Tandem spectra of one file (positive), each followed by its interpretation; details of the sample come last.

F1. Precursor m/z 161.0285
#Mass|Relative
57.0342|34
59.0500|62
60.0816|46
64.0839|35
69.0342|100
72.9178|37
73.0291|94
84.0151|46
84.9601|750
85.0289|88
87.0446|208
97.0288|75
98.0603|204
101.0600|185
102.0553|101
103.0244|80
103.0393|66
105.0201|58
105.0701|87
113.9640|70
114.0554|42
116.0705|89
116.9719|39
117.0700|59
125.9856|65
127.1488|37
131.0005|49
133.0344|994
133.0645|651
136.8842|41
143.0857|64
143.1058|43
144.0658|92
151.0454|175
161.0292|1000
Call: Losses from the precursor: CO to 133.0344. By mass alone: 103.0393 C4H7O3+, 101.0600 C5H9O2+, 97.0288 C5H5O2+, 87.0446 C4H7O2+, 85.0289 C4H5O2+, 73.0291 C3H5O2+, 69.0342 C4H5O+, 59.0500 C3H7O+. No confident formula. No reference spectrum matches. Retention 1.6 min.

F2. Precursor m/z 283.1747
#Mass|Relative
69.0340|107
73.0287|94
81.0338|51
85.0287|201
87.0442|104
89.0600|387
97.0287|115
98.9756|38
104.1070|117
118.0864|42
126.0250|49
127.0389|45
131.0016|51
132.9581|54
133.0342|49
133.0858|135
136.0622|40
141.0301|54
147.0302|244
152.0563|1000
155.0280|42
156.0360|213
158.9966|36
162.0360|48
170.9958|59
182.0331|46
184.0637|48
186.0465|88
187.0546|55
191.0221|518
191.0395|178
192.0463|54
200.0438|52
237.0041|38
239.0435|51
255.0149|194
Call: Ion formula probably C12H27O7+. This scan alone may not settle the call. Much of the strong signal is not assigned to this ion. Retention 1.7 min.

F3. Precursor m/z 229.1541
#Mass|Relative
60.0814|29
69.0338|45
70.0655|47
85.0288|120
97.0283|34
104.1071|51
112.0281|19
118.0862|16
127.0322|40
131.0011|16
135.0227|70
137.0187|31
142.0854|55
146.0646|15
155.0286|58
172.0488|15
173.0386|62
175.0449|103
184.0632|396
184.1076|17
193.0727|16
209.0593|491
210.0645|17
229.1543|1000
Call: The ion is C11H21N2O3+. This scan alone may not settle the call. Retention 1.6 min.

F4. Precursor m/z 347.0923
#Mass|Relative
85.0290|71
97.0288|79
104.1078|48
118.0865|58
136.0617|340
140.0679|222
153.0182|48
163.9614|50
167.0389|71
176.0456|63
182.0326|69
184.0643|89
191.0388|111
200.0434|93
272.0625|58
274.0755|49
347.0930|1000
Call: Losses from the precursor: C2H5NO2 to 272.0625. By mass alone: 118.0865 C5H12NO2+, 104.1078 C5H14NO+, 97.0288 C5H5O2+, 85.0290 C4H5O2+. No confident formula. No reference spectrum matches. Retention 1.6 min.

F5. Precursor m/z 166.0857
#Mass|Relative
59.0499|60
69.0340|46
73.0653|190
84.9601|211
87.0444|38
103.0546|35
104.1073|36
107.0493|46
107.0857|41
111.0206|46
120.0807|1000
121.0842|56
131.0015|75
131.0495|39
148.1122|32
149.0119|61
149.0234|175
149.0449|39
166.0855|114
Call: Likely Phenylalanine, NC(Cc1ccccc1)C(=O)O (C9H11NO2, [M+H]+). Retention 1.7 min.
Peak formulas, by exact mass: 59.0499 C3H7O+; 69.0340 C4H5O+ (loss of C5H7NO); 73.0653 C4H9O+ (loss of C5H3NO); 107.0493 C7H7O+ (loss of C2H5NO); 107.0857 C8H11+ (loss of CHNO2); 120.0807 C8H10N+ phenylalanine immonium; 166.0855 C9H12NO2+ precursor
Possible structures for C9H11NO2 [M+H]+ (probability): 0.85 Phenylalanine, NC(Cc1ccccc1)C(=O)O; 0.15 not listed

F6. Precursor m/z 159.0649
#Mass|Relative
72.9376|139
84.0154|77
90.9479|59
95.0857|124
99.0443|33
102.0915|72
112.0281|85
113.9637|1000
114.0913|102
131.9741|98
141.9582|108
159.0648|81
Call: Reads as inorganic or metal-containing ion. Retention 1.7 min.

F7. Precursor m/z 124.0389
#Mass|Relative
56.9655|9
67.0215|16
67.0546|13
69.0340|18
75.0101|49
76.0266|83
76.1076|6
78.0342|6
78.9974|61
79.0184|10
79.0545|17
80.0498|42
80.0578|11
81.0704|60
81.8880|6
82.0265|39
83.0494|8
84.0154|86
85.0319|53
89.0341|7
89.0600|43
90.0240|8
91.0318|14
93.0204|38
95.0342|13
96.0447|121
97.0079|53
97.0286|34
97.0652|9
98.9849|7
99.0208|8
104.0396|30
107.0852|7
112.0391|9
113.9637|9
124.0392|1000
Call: Ion C6H6NO2+, likely [M+H]+ of C6H5NO2; structure open. Retention 1.6 min.

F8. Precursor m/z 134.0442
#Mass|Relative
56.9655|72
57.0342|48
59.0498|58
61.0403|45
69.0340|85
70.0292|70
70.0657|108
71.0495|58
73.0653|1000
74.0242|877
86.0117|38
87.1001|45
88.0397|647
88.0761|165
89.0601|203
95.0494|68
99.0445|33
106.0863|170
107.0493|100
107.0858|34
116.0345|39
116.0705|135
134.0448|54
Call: Likely Aspartic acid, NC(CC(=O)O)C(=O)O (C4H7NO4, [M+H]+). Much of the strong signal is not assigned to this ion. Retention 1.6 min.

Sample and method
Organisms in the study include: Bacteria, Fungi
Mass spectrometer: Q Exactive Plus
Study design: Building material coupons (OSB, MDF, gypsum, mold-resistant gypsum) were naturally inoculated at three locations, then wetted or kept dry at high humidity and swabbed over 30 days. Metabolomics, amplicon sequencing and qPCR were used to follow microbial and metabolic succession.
Run details: setting: high humidity chamber (94% relative humidity); material: building material coupon swab
Title: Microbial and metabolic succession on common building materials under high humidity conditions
Keywords: metabolomics, built environment
